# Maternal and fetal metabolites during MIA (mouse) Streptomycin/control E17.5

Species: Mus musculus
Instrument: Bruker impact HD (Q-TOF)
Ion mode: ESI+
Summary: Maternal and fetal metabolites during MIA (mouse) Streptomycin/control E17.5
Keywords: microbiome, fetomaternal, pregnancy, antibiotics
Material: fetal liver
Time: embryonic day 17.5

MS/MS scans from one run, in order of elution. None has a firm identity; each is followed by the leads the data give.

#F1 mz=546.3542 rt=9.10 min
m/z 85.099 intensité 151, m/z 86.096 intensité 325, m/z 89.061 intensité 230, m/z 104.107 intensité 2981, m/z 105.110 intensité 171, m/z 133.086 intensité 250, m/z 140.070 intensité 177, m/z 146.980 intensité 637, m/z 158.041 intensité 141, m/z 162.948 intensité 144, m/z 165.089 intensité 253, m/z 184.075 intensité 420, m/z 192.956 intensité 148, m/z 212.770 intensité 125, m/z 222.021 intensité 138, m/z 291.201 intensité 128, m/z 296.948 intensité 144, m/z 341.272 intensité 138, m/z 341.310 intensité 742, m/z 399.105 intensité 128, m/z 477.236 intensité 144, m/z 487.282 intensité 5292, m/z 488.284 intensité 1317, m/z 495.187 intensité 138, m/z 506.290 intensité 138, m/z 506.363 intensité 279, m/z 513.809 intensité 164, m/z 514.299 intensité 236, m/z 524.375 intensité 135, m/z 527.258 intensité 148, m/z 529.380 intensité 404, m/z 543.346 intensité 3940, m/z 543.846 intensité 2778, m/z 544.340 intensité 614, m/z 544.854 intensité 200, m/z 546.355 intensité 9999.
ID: Probably LPC 18:0, C26H54NO7P, as [M+Na]+.

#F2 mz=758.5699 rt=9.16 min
m/z 125.003 intensité 289, m/z 184.074 intensité 9999 (C5H15NO4P+), m/z 185.077 intensité 419, m/z 758.570 intensité 5590 (C42H81NO8P+ precursor).
ID: Tentatively the lipid PC 34:2 (C42H80NO8P, [M+H]+).

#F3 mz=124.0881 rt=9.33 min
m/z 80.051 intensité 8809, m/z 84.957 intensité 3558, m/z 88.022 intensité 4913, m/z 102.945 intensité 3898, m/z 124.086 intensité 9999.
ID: Ion formula probably C6H10N3+. This scan alone may not settle the call.

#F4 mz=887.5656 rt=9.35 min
m/z 95.086 intensité 387, m/z 104.111 intensité 376, m/z 123.119 intensité 330, m/z 135.120 intensité 296, m/z 142.953 intensité 307, m/z 144.088 intensité 319, m/z 159.111 intensité 319, m/z 171.117 intensité 581 (C13H15+), m/z 184.072 intensité 1344, m/z 203.173 intensité 797, m/z 250.262 intensité 330, m/z 276.014 intensité 307, m/z 282.950 intensité 342, m/z 323.230 intensité 410, m/z 341.308 intensité 2130 (C21H41O3+), m/z 342.315 intensité 809, m/z 361.267 intensité 456, m/z 366.153 intensité 307, m/z 474.410 intensité 307, m/z 478.330 intensité 421, m/z 482.064 intensité 410, m/z 548.344 intensité 364, m/z 583.313 intensité 387, m/z 598.775 intensité 307, m/z 625.520 intensité 353, m/z 627.432 intensité 342, m/z 627.536 intensité 9999 (C41H71O4+), m/z 628.381 intensité 399, m/z 628.536 intensité 3508, m/z 629.545 intensité 1446, m/z 639.021 intensité 307, m/z 696.218 intensité 376, m/z 712.182 intensité 319, m/z 744.352 intensité 319, m/z 884.412 intensité 399, m/z 885.616 intensité 410.
ID: Probably PI 38:4, C47H83O13P, as [M+H]+.

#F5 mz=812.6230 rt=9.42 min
m/z 86.084 intensité 252, m/z 119.070 intensité 219, m/z 125.001 intensité 358, m/z 165.067 intensité 358, m/z 184.074 intensité 9999 (C5H15NO4P+), m/z 185.073 intensité 518, m/z 244.952 intensité 272, m/z 264.267 intensité 338, m/z 278.051 intensité 219, m/z 341.302 intensité 338, m/z 483.151 intensité 232, m/z 551.497 intensité 259, m/z 577.149 intensité 226, m/z 627.542 intensité 332, m/z 632.628 intensité 226, m/z 671.499 intensité 245, m/z 700.875 intensité 206, m/z 751.094 intensité 245, m/z 769.488 intensité 206, m/z 781.931 intensité 245, m/z 808.590 intensité 365, m/z 812.613 intensité 3894 (C46H87NO8P+ precursor).
ID: Probably PC 38:3, C46H86NO8P, as [M+H]+. This scan alone may not settle the call.

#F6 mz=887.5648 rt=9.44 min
m/z 117.071 intensité 503 (C9H9+), m/z 125.132 intensité 291, m/z 171.118 intensité 559 (C13H15+), m/z 184.073 intensité 2125, m/z 184.132 intensité 380, m/z 228.915 intensité 302, m/z 240.013 intensité 302, m/z 281.056 intensité 291, m/z 287.241 intensité 336, m/z 341.309 intensité 2583 (C21H41O3+), m/z 361.274 intensité 447 (C23H37O3+), m/z 363.246 intensité 324, m/z 395.048 intensité 425, m/z 395.316 intensité 302, m/z 415.223 intensité 336, m/z 482.724 intensité 336, m/z 482.846 intensité 313, m/z 560.391 intensité 324, m/z 609.910 intensité 414, m/z 610.992 intensité 324, m/z 625.430 intensité 324, m/z 625.504 intensité 749, m/z 627.190 intensité 313, m/z 627.537 intensité 9999 (C41H71O4+), m/z 628.469 intensité 302, m/z 628.544 intensité 4450, m/z 629.539 intensité 1107, m/z 630.566 intensité 559, m/z 666.416 intensité 302, m/z 673.798 intensité 302, m/z 801.360 intensité 369, m/z 842.569 intensité 302, m/z 868.484 intensité 302, m/z 882.539 intensité 313, m/z 884.489 intensité 347, m/z 884.620 intensité 347.
ID: C47H84O13P+; most likely C47H83O13P as [M+H]+. No structure assigned. Likely class: Glycerophospholipids.

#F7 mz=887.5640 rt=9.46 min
m/z 79.052 intensité 304, m/z 81.077 intensité 275, m/z 119.086 intensité 493 (C9H11+), m/z 120.090 intensité 304, m/z 131.088 intensité 285, m/z 159.118 intensité 332, m/z 161.128 intensité 304, m/z 163.013 intensité 313, m/z 183.996 intensité 360, m/z 184.076 intensité 864, m/z 194.028 intensité 436, m/z 203.171 intensité 389, m/z 212.006 intensité 285, m/z 261.035 intensité 351, m/z 270.319 intensité 313, m/z 283.021 intensité 304, m/z 332.224 intensité 304, m/z 341.301 intensité 1376, m/z 342.313 intensité 474, m/z 343.258 intensité 275, m/z 396.305 intensité 285, m/z 477.329 intensité 285, m/z 542.220 intensité 341, m/z 582.981 intensité 275, m/z 583.323 intensité 541 (C27H52O11P+), m/z 587.770 intensité 294, m/z 616.136 intensité 313, m/z 625.508 intensité 683, m/z 627.479 intensité 740, m/z 627.535 intensité 9999 (C41H71O4+), m/z 628.457 intensité 427, m/z 628.541 intensité 4023, m/z 629.545 intensité 797, m/z 648.369 intensité 304, m/z 883.599 intensité 455, m/z 884.523 intensité 332.
ID: Probably PI 38:4, C47H83O13P, as [M+H]+.

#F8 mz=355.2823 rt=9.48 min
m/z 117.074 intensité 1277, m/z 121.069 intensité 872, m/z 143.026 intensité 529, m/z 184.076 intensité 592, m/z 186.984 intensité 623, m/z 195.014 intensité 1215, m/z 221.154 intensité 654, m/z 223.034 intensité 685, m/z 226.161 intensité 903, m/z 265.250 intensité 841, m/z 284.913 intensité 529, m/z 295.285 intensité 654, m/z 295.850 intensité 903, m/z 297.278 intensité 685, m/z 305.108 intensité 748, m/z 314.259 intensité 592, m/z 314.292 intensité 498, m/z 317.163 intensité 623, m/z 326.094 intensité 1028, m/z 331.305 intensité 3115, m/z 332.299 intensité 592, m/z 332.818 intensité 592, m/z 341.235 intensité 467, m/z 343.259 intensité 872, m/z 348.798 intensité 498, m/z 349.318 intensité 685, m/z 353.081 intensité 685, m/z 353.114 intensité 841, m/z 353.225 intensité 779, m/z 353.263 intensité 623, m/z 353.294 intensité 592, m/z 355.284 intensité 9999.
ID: Ion formula probably C21H39O4+. This scan alone may not settle the call.

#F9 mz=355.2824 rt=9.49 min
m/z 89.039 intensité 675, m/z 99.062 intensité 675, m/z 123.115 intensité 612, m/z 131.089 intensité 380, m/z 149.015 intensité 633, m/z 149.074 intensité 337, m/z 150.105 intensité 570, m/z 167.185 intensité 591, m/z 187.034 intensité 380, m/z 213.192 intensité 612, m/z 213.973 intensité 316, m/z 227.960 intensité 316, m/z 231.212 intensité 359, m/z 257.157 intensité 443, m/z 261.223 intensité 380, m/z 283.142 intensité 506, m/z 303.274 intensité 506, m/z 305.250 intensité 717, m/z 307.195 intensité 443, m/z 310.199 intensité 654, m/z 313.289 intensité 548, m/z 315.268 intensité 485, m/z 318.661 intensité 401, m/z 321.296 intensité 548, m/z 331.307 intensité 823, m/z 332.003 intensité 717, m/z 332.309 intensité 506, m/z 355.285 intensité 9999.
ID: Ion formula probably C21H39O4+. This scan alone may not settle the call.

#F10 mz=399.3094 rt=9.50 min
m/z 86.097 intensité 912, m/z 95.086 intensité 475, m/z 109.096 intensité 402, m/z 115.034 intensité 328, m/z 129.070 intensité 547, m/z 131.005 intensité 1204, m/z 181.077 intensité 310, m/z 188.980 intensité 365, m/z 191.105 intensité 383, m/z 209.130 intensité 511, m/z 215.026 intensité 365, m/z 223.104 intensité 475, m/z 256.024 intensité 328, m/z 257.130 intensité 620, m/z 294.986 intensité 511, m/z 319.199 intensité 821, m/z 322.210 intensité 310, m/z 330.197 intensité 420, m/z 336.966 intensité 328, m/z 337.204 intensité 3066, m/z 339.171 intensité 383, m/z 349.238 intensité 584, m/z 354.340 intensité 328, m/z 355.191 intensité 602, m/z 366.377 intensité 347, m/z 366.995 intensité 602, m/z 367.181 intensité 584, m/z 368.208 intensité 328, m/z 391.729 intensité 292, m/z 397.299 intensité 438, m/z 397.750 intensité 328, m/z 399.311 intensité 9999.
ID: Low-mass fragments fit 129.070 C10H9+, 95.086 C7H11+, 86.097 C5H12N+.

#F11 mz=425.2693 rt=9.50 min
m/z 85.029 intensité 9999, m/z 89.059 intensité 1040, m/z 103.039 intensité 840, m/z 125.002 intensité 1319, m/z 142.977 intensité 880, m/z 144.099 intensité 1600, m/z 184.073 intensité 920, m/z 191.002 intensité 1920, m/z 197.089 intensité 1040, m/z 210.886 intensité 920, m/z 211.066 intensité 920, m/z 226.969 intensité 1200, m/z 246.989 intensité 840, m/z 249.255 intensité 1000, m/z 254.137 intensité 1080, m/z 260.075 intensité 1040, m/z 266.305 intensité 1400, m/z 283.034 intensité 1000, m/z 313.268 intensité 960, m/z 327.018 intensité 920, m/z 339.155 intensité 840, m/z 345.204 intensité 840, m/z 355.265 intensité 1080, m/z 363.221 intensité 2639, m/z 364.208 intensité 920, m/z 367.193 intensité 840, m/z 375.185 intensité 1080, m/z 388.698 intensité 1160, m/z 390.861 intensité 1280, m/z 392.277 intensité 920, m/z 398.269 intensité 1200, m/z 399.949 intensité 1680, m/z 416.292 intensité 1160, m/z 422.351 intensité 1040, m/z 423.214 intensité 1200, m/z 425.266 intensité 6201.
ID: Ion formula probably C25H38NaO4+. Another ion of the same compound would help confirm this. Some main peaks are unassigned, so the spectrum may be mixed.

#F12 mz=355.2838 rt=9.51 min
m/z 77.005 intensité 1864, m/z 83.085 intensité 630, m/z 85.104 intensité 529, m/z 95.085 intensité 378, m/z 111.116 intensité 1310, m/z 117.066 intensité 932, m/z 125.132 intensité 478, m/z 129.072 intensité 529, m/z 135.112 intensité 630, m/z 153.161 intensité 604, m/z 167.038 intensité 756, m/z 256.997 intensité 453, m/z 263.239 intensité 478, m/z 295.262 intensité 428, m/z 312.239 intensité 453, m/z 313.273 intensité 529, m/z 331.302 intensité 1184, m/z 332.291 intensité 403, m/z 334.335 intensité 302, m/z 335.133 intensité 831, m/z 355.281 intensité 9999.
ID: Neutral losses: C2H2O to 313.273, C2H4O2 to 295.262. Low-mass fragments fit 135.112 C5H15N2O2+, 125.132 C9H17+, 111.116 C8H15+, 83.085 C6H11+.

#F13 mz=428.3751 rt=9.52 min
m/z 85.027 intensité 1266 (C4H5O2+), m/z 99.118 intensité 57 (C7H15+), m/z 127.965 intensité 75, m/z 135.156 intensité 62, m/z 144.149 intensité 64, m/z 156.992 intensité 79, m/z 184.075 intensité 172, m/z 189.033 intensité 60, m/z 195.021 intensité 60, m/z 201.183 intensité 68, m/z 216.938 intensité 68, m/z 222.155 intensité 73, m/z 243.106 intensité 64, m/z 259.008 intensité 64, m/z 267.271 intensité 77 (C18H35O+), m/z 342.724 intensité 75, m/z 345.207 intensité 68, m/z 346.210 intensité 95, m/z 359.992 intensité 64, m/z 362.167 intensité 66, m/z 363.224 intensité 143, m/z 368.225 intensité 62, m/z 369.180 intensité 106, m/z 370.300 intensité 77, m/z 375.023 intensité 62, m/z 375.370 intensité 57, m/z 379.776 intensité 62, m/z 396.220 intensité 60, m/z 405.485 intensité 60, m/z 407.708 intensité 84, m/z 425.765 intensité 75, m/z 425.792 intensité 101, m/z 426.270 intensité 710, m/z 426.312 intensité 88, m/z 426.369 intensité 174, m/z 428.375 intensité 9999 (C25H50NO4+ precursor).
ID: Ion formula probably C25H50NO4+. Likely class: Fatty Acyls.

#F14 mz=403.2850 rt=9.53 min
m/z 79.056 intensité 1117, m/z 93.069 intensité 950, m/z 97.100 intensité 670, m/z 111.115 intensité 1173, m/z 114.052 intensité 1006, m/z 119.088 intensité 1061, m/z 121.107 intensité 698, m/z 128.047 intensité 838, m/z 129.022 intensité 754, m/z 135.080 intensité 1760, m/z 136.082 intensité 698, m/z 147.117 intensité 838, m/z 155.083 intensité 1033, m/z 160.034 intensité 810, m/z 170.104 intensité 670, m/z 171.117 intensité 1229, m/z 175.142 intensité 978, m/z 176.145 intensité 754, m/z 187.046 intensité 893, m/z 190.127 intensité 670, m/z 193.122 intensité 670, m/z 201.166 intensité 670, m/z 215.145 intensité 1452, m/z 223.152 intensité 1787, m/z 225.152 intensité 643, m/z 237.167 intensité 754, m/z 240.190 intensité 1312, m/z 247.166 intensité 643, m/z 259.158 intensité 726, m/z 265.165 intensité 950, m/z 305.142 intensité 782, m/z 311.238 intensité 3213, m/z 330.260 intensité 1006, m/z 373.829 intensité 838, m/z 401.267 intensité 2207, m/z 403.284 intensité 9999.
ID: Ion formula probably C25H39O4+.

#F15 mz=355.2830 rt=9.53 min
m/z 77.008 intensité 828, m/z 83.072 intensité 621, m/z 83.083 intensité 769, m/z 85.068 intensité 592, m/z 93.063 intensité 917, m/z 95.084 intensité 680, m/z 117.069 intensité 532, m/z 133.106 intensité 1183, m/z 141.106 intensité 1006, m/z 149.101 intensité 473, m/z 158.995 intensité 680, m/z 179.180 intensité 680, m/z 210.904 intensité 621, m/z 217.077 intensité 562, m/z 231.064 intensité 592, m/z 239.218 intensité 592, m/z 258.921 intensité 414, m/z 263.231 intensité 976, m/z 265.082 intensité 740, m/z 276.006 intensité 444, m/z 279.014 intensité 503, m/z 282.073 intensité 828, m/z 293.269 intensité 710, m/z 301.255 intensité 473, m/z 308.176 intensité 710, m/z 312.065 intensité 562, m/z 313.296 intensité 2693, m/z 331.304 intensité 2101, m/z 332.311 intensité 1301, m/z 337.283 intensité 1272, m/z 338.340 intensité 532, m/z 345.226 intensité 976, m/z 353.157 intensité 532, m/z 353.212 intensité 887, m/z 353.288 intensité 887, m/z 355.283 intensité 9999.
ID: The ion is C21H39O4+. This scan alone may not settle the call.
